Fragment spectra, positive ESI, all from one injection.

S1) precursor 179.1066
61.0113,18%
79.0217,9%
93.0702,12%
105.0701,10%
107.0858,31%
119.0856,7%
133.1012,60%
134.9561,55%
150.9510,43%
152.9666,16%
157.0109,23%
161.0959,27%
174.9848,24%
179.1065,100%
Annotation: Fragments with one fitting formula: 161.0959 C11H13O+, 119.0856 C9H11+, 107.0858 C8H11+, 105.0701 C8H9+, 93.0702 C7H9+. Elutes at 2.1 min.

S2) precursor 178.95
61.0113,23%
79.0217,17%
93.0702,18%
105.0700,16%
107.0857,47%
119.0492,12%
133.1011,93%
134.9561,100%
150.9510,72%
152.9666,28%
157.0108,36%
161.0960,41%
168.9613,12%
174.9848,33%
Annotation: Likely inorganic or metal-containing ion. This scan alone may not settle the call. (p = 0.78). Elutes at 2.1 min.

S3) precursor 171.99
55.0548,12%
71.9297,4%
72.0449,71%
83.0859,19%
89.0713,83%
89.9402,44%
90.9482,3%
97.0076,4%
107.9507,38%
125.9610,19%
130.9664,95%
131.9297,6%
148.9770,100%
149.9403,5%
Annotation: Likely inorganic or metal-containing ion. (p = 0.80). Elutes at 2.0 min.

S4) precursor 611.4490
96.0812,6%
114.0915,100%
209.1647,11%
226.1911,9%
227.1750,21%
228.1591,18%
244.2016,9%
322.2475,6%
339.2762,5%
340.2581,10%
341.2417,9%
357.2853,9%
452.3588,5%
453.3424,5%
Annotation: Fragments with one fitting formula: 114.0915 C6H12NO+, 96.0812 C6H10N+. Elutes at 2.0 min.

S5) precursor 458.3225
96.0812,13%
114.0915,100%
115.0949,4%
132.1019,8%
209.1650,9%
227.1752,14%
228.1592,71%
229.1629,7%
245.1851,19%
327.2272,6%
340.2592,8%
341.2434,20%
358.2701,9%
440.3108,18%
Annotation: Fragments with one fitting formula: 132.1019 C6H14NO2+, 114.0915 C6H12NO+, 96.0812 C6H10N+. Elutes at 2.0 min.

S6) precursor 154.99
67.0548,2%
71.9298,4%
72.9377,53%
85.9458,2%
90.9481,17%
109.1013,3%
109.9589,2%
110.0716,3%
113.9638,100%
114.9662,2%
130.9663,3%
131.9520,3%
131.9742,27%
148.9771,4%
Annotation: Likely inorganic or metal-containing ion. (p = 0.80). Elutes at 2.1 min.

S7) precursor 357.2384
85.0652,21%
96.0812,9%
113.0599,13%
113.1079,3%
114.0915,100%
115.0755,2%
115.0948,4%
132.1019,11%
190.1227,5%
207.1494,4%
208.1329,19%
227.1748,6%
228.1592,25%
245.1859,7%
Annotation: Fragments with one fitting formula: 132.1019 C6H14NO2+, 114.0915 C6H12NO+, 113.0599 C6H9O2+, 96.0812 C6H10N+, 85.0652 C5H9O+. Elutes at 1.9 min.

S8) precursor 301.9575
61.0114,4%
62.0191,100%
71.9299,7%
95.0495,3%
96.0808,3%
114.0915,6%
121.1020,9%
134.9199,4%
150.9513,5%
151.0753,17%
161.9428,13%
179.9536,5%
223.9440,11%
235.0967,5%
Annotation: Likely inorganic or metal-containing ion. (p = 0.80). Elutes at 2.0 min.

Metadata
Organism: Euphorbiaceae
Instrument: Q-Exactive Plus
Preparation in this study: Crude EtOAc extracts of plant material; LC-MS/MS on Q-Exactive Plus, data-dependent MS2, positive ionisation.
Method: Q-Exactive Plus, ddMS2, positive mode
Extract: ethyl acetate
Material: plant crude extract
Setting: New Caledonia
Study: New Caledonian Euphorbiaceae part2
Accession: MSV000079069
